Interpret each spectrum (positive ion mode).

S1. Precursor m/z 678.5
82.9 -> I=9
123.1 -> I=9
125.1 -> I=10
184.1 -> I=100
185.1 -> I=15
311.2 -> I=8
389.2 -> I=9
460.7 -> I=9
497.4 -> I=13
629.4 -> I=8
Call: Tentatively the lipid PC 28:0 (C36H72NO8P, [M+H]+). It comes off at 7.3 min.

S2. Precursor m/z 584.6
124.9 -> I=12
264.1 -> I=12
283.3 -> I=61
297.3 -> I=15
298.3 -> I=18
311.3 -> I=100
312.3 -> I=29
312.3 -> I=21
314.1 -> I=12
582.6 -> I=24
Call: Best ion formula, uncertain: C36H74NO4+. A better scan would help confirm this. It comes off at 11.3 min.

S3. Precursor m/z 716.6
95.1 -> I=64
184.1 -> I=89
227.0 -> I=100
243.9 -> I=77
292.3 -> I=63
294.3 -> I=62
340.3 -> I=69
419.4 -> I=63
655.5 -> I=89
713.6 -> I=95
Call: Best ion formula, uncertain: C40H79NO7P+. A better scan would help confirm this. It comes off at 12.2 min.

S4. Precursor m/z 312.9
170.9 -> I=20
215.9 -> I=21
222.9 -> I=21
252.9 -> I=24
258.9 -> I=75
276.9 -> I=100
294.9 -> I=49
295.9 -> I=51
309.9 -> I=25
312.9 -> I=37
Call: Reads as inorganic or metal-containing ion. It comes off at 13.7 min.

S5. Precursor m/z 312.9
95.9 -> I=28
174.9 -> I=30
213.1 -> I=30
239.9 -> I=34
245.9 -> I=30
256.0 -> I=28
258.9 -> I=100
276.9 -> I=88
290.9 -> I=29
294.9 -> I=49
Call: Reads as inorganic or metal-containing ion. It comes off at 13.8 min.

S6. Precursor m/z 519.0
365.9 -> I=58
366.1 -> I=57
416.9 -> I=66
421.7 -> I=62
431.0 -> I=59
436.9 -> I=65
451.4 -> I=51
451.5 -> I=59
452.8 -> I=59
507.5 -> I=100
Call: Reads as inorganic or metal-containing ion. It comes off at 13.5 min.

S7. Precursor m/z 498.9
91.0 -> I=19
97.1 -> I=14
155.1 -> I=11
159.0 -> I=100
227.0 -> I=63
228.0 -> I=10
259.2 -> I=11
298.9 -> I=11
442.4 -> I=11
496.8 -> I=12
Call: Reads as inorganic or metal-containing ion. A better scan would help confirm this. It comes off at 11.3 min.

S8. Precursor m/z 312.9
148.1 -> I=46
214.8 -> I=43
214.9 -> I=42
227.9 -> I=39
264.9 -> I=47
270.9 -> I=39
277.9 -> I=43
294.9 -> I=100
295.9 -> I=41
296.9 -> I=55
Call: Reads as inorganic or metal-containing ion. It comes off at 13.6 min.

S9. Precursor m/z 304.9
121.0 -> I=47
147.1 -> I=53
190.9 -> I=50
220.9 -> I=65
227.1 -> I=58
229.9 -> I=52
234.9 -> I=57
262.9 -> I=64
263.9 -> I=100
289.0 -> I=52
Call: Reads as inorganic or metal-containing ion. It comes off at 13.8 min.

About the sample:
Source given for the study: Bryozoan and Tunicates
Acquired on: maXis
Study design: Extracts of bryozoan and tunicate invertebrates from a reef were profiled by UPLC-MS/MS for molecular networking.
Preparation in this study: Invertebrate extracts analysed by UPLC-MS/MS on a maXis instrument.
Method: UPLC-MS/MS, maXis
Material: invertebrate extract (bryozoan or tunicate)
Title: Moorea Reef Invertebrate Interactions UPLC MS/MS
